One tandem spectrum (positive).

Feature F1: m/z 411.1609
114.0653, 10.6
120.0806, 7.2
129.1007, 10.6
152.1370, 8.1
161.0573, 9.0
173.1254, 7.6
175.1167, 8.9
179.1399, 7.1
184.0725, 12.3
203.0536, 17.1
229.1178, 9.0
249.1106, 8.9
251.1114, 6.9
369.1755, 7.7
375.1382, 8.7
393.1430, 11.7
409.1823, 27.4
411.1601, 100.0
Precursor loses 2 H2O to 375.1382. Small ions: 120.0806 C8H10N+, 114.0653 C4H8N3O+. Often a marker: 120.0806 (phenylalanine immonium); isomers are possible. No formula scored well. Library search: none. tR 181 s.

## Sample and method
Organism listed for the study: Mus musculus
Mass spectrometer: maXis
Preparation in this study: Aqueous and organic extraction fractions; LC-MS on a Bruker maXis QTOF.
Sample: extract: aqueous; material: chow diet
Project: Mouse dataset
Repository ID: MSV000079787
